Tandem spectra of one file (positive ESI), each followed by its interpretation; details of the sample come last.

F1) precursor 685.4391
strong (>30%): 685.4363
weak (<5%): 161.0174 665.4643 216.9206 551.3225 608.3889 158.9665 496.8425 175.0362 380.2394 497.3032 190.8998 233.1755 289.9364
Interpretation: Ion formula probably C42H63NaO4P+. A better scan would help confirm this. It comes off at 10.7 min.

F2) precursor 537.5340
strong (>30%): 282.2796 [C18H36NO+]
medium (5-30%): 299.3064 [C18H39N2O+] 283.2818 281.2923
weak (<5%): 254.2442
Interpretation: C34H69N2O2+; most likely C34H68N2O2 as [M+H]+. No structure assigned. A better scan would help confirm this. It comes off at 11.2 min.
Possible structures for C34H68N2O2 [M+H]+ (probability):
N-[2-(hexadecanoylamino)ethyl]hexadecanamide, CCCCCCCCCCCCCCCC(=O)NCCNC(=O)CCCCCCCCCCCCCCC, p=0.45
other, p=0.55

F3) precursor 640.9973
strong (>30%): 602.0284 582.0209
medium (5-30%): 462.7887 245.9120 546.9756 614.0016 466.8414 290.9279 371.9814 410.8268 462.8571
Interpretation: Likely inorganic or metal-containing ion. It comes off at 1.8 min.

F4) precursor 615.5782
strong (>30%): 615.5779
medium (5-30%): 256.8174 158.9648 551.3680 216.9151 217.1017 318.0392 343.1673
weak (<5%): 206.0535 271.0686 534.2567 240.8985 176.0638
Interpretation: Composition C38H76N2NaO2+; not identified further. This ion alone may not settle the call. It comes off at 11.1 min.

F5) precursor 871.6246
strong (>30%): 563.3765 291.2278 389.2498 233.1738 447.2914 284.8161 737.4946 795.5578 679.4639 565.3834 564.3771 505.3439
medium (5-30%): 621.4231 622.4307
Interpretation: No annotation. It comes off at 9.6 min.

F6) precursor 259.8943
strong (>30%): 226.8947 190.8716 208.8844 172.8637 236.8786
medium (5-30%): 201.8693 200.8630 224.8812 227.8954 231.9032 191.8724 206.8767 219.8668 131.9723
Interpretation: Likely inorganic or metal-containing ion. It comes off at 12.3 min.

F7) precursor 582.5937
strong (>30%): 282.2784 [C18H36NO+] 299.3047 [C18H39N2O+]
medium (5-30%): 281.2943 [C18H37N2+] 283.2831 537.5328 [C34H69N2O2+ (loss of C2H7N)] 300.3055 579.4948 538.5309 [C33H68N3O2+ (loss of C3H8)] 271.2717
weak (<5%): 254.2541
Interpretation: Tentatively N-[2-(hexadecanoylamino)ethyl]octadecanamide, CCCCCCCCCCCCCCCCCC(=O)NCCNC(=O)CCCCCCCCCCCCCCC or a related isomer (C36H72N2O2, [M+NH4]+). It comes off at 11.2 min.
Possible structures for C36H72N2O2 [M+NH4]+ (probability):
N-[2-(hexadecanoylamino)ethyl]octadecanamide, CCCCCCCCCCCCCCCCCC(=O)NCCNC(=O)CCCCCCCCCCCCCCC, p=0.70
other, p=0.30

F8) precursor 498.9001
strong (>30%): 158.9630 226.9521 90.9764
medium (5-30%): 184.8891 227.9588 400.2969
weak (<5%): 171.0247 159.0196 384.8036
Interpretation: Reads as salt cluster ion (C7H3O10F6Na6+). It comes off at 12.1 min.

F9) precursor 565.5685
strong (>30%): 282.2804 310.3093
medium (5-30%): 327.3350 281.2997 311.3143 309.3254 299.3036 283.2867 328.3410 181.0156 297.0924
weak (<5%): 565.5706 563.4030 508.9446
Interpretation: Composition C36H73N2O2+; not identified further. A better scan would help confirm this. It comes off at 8.9 min.

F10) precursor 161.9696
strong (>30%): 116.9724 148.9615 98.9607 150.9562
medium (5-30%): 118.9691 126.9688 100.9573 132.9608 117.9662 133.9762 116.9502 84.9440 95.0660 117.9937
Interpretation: Likely inorganic or metal-containing ion. It comes off at 12.2 min.

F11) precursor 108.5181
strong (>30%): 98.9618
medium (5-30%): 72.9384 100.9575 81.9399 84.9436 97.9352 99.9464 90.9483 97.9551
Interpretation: Likely inorganic or metal-containing ion. It comes off at 12.2 min.

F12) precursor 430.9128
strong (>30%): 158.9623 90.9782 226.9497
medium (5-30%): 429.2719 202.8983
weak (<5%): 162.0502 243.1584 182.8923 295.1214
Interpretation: Reads as salt cluster ion (C6H6O12Na7+). It comes off at 12.1 min.

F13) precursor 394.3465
strong (>30%): 394.3462 [C28H44N+ (precursor)]
medium (5-30%): 322.2529 [C23H32N+ (loss of C5H12)] 134.0967 [C9H12N+] 323.2575
weak (<5%): 251.1682 378.3116 355.2535 211.1321 115.9632 283.0632 356.2619 236.1523 260.0464 119.0457
Interpretation: [M+H]+ of C28H43N; probably DODPA, CC(C)(C)CC(C)(C)c1ccc(Nc2ccc(C(C)(C)CC(C)(C)C)cc2)cc1 or a near isomer. Class: Benzene and substituted derivatives. A better scan would help confirm this. It comes off at 9.7 min.
Possible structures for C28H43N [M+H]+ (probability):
DODPA, CC(C)(C)CC(C)(C)c1ccc(Nc2ccc(C(C)(C)CC(C)(C)C)cc2)cc1, p=0.43
CCCCCC(C)(C)c1ccc(Nc2ccc(C(C)(C)CCCCC)cc2)cc1, p=0.09
CCCC(C)C(C)(C)c1ccc(Nc2ccc(C(C)(C)C(C)CCC)cc2)cc1, p=0.03
other, p=0.45

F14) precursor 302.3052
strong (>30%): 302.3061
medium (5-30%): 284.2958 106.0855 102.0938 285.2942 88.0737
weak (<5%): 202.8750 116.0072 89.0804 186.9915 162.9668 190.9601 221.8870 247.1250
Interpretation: Composition C18H40NO2+; not identified further. It comes off at 5.8 min.

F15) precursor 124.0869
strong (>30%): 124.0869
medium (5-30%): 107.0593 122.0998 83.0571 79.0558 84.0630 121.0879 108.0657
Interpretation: Composition C6H10N3+; not identified further. A better scan would help confirm this. It comes off at 12.1 min.

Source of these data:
Mass spectrometer: impact
Study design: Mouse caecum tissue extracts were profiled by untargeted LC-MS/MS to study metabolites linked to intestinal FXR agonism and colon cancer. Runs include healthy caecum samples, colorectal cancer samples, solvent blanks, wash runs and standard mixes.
Run details: run type: blank; method: C18 RP-UHPLC, Bruker Maxis Impact, positive ESI
Dataset: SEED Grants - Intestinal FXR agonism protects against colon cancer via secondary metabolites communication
Keywords: SEED Grants, Mouse, GNPS, Metabolomics
